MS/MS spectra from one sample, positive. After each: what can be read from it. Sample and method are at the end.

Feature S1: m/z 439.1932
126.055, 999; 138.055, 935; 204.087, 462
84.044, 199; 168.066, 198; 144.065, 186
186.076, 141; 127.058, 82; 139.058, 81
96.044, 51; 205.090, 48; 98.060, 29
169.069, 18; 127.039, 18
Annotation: [M+H]+ of C17H30N2O11; a weak lead is alpha-GalNpAc-(1->3)-GalpNAc-OMe, COC1OC(CO)C(O)C(OC2OC(CO)C(O)C(O)C2NC(C)=O)C1NC(C)=O or something close to it. Likely class: Organooxygen compounds. (p = 0.52). RT 56 s.
Peak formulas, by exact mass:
- 204.087 C8H14NO5+
- 186.076 C8H12NO4+
- 168.066 C8H10NO3+
- 144.065 C6H10NO3+
- 138.055 C7H8NO2+
- 126.055 C6H8NO2+
- 96.044 C5H6NO+
- 84.044 C4H6NO+
Possible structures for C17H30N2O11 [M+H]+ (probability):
- alpha-GalNpAc-(1->3)-GalpNAc-OMe, COC1OC(CO)C(O)C(OC2OC(CO)C(O)C(O)C2NC(C)=O)C1NC(C)=O: 6%
- COC1OC(CO)C(OC2OC(CO)C(O)C(O)C2NC(C)=O)C(O)C1NC(C)=O: 6%
- other: 88%

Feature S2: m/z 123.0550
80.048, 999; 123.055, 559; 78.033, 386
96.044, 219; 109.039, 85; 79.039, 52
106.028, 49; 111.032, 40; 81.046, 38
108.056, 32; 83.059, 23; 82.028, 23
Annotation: Mass differences fit HCN to 96.044, HNCO to 80.048, CH3NO to 78.033. Small ions: 109.039 C5H5N2O+, 78.033 C5H4N+. RT 51 s.

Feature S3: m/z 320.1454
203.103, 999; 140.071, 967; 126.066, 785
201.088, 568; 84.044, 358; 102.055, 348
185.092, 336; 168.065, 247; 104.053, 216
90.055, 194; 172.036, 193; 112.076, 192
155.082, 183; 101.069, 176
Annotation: Tentative composition C12H22N3O7+. (p = 0.56). RT 48 s.
Peak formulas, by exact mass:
- 185.092 C8H13N2O3+
- 172.036 C7H8O5+•
- 168.065 C8H10NO3+
- 155.082 C7H11N2O2+
- 140.071 C7H10NO2+
- 126.066 C5H8N3O+
- 112.076 C6H10NO+
- 102.055 C4H8NO2+
- 90.055 C3H8NO2+
- 84.044 C4H6NO+
Possible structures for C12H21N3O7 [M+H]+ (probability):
- Thr-Glu-Ala, CC(NC(=O)C(CCC(=O)O)NC(=O)C(N)C(C)O)C(=O)O: 34%
- other: 66%

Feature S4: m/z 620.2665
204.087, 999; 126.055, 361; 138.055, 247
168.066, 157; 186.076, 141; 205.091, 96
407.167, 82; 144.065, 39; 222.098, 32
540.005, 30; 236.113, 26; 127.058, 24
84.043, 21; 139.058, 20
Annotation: Small ions: 168.066 C8H10NO3+, 138.055 C7H8NO2+, 126.055 C6H8NO2+. RT 58 s.

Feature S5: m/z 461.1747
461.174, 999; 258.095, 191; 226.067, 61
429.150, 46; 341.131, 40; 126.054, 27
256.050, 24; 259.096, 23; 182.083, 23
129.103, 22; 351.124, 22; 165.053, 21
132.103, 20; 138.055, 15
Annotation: [M+Na]+ of C17H30N2O11; a weak lead is COC1OC(CO)C(OC2OC(CO)C(O)C(O)C2NC(C)=O)C(O)C1NC(C)=O or something close to it. (p = 0.51). RT 59 s.
Peak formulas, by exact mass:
- 461.174 C17H30N2NaO11+ precursor
- 351.124 C12H24NaO10+
- 341.131 C13H22N2NaO7+
- 258.095 C9H17NNaO6+
- 226.067 C8H13NNaO5+
- 182.083 C12H10N2+•
- 165.053 C9H9O3+
- 138.055 C7H8NO2+
- 126.054 C6H8NO2+
Possible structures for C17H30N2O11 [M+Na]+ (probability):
- COC1OC(CO)C(OC2OC(CO)C(O)C(O)C2NC(C)=O)C(O)C1NC(C)=O: 16%
- COC1OC(COC2OC(CO)C(O)C(O)C2NC(C)=O)C(O)C(O)C1NC(C)=O: 11%
- COC1C(CO)OC(OC2C(CO)OC(O)C(NC(C)=O)C2O)C(NC(C)=O)C1O: 8%
- other: 65%

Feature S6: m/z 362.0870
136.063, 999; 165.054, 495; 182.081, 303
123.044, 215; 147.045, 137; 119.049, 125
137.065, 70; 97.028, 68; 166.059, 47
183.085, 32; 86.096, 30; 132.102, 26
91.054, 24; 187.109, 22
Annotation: Likely formula C11H16N5O7P ([M+H]+, ion C11H17N5O7P+). (p = 0.80). RT 59 s.
Peak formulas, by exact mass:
- 182.081 C9H12NO3+
- 97.028 C5H5O2+
Possible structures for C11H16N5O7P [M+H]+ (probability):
- COP(=O)(O)OCC1OC(n2cnc3c(N)ncnc32)C(O)C1O: 29%
- 2'-O-methyladenosine 5'-monophosphate, COC1C(O)C(COP(=O)(O)O)OC1n1cnc2c(N)ncnc21: 8%
- other: 63%

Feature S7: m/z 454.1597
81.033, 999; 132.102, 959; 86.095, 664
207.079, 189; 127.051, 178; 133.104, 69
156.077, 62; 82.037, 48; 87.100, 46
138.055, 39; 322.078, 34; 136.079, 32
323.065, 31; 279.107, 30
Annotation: Small ions: 132.102 C6H14NO2+, 86.095 C5H12N+. Possible markers: 86.095 (leucine or isoleucine immonium). Formula candidates: C21H25N3NaO7+ (88% of fragment height). RT 58 s.

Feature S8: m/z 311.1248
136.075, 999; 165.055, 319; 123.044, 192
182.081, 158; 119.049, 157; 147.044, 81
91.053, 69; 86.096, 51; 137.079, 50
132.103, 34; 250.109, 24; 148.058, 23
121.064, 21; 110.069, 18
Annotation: Likely tyrosylglutamic acid, NC(Cc1ccc(O)cc1)C(=O)NC(CCC(=O)O)C(=O)O or a close isomer (C14H18N2O6, [M+H]+). Likely class: Carboxylic acids and derivatives. (p = 0.71). RT 62 s.
Peak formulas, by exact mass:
- 182.081 C9H12NO3+
- 147.044 C9H7O2+
- 136.075 C8H10NO+
- 123.044 C7H7O2+
- 119.049 C8H7O+
- 91.053 C7H7+
- 86.096 C5H12N+
Possible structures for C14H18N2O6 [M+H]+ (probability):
- tyrosylglutamic acid, NC(Cc1ccc(O)cc1)C(=O)NC(CCC(=O)O)C(=O)O: 71%
- other: 29%

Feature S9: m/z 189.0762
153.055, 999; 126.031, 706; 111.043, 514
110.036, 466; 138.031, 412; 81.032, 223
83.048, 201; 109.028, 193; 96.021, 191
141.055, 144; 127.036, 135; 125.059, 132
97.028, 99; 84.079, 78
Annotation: Likely formula C8H12O5 ([M+H]+, ion C8H13O5+). (p = 0.88). RT 52 s.
Peak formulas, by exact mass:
- 153.055 C8H9O3+ (loss of 2 H2O)
- 141.055 C7H9O3+ (loss of CH4O2)
- 138.031 C7H6O3+•
- 126.031 C6H6O3+•
- 125.059 C7H9O2+ (loss of CH2O2 + H2O)
- 111.043 C6H7O2+ (loss of C2H6O3)
- 110.036 C6H6O2+•
- 109.028 C6H5O2+ (loss of C2H8O3)
- 97.028 C5H5O2+ (loss of C3H8O3)
- 96.021 C5H4O2+•
- 83.048 C5H7O+
Possible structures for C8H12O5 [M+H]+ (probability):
- COC1=C(OC)C(O)(CO)CC1=O (in silico): 12%
- 4-deoxygadusol, COC1=C(O)CC(O)(CO)CC1=O: 6%
- COC1=C(O)C(=O)CC1C(O)CO: 4%
- other: 78%

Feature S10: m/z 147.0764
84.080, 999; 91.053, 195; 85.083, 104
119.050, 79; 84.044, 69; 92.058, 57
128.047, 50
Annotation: The ion is C5H11N2O3+. RT 61 s.

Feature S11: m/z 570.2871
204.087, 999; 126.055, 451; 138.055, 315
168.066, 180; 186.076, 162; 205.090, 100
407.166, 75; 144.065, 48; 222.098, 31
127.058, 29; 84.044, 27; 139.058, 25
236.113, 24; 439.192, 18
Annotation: Small ions: 168.066 C8H10NO3+, 138.055 C7H8NO2+, 126.055 C6H8NO2+. RT 59 s.

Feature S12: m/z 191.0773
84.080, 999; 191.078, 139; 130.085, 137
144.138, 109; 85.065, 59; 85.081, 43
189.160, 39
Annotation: Small ions: 85.065 C5H9O+, 84.080 C5H10N+. Possible markers: 84.080 (lysine or pipecolate immonium). Formula candidates: C5H11N4O4+ (69% of fragment height). RT 33 s.

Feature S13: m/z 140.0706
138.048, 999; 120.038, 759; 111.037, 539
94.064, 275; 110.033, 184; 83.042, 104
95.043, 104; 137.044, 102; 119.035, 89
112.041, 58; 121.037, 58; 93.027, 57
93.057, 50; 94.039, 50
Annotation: Likely formula C7H9NO2 ([M+H]+, ion C7H10NO2+). Much of the strong signal is not assigned to this ion. RT 51 s.

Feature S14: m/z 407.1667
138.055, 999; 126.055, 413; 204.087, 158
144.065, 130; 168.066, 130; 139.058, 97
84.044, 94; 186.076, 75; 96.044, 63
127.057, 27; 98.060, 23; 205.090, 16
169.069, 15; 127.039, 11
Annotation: Tentatively NAGOS-2, CC(=O)NC1C(O)OC(CO)C(OC2OC(CO)C(O)C(O)C2NC(C)=O)C1O (C16H28N2O11, [M+H-H2O]+). Likely class: Organooxygen compounds. (p = 0.68). RT 56 s.
Peak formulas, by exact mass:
- 204.087 C8H14NO5+
- 186.076 C8H12NO4+
- 168.066 C8H10NO3+
- 144.065 C6H10NO3+
- 138.055 C7H8NO2+
- 126.055 C6H8NO2+
- 96.044 C5H6NO+
- 84.044 C4H6NO+
Possible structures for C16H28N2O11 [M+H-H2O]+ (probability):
- NAGOS-2, CC(=O)NC1C(O)OC(CO)C(OC2OC(CO)C(O)C(O)C2NC(C)=O)C1O: 68%
- GlcpNAc-(1->3)-GalpNAc, CC(=O)NC1C(OC2C(O)C(CO)OC(O)C2NC(C)=O)OC(CO)C(O)C1O: 7%
- CC(=O)NC1C(O)OC(COC2OC(CO)C(O)C(O)C2NC(C)=O)C(O)C1O: 3%
- other: 22%

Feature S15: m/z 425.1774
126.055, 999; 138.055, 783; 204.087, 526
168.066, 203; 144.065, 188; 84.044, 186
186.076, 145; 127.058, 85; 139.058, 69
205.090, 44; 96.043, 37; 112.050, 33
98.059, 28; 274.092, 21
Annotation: [M+H]+ of C16H28N2O11; a weak lead is NAGOS-2, CC(=O)NC1C(O)OC(CO)C(OC2OC(CO)C(O)C(O)C2NC(C)=O)C1O or something close to it. (p = 0.53). RT 38 s.
Peak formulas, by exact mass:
- 204.087 C8H14NO5+
- 186.076 C8H12NO4+
- 168.066 C8H10NO3+
- 144.065 C6H10NO3+
- 138.055 C7H8NO2+
- 126.055 C6H8NO2+
- 84.044 C4H6NO+
Possible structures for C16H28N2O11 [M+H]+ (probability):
- NAGOS-2, CC(=O)NC1C(O)OC(CO)C(OC2OC(CO)C(O)C(O)C2NC(C)=O)C1O: 35%
- GlcpNAc-(1->3)-GalpNAc, CC(=O)NC1C(OC2C(O)C(CO)OC(O)C2NC(C)=O)OC(CO)C(O)C1O: 20%
- CC(=O)NC1C(O)OC(COC2OC(CO)C(O)C(O)C2NC(C)=O)C(O)C1O: 5%
- alpha-GalpNAc-(1->3)-GalfNAc, CC(=O)NC1C(OC2C(NC(C)=O)C(O)OC2C(O)CO)OC(CO)C(O)C1O: 4%
- other: 36%

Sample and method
Organism or sample type: Kyphosus vaigiensis
MS platform: maXis
Preparation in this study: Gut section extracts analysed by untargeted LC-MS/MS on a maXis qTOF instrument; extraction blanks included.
Treatment: Gracilaria diet
Material: gut (foregut or midgut)
Setting: farmed
Project: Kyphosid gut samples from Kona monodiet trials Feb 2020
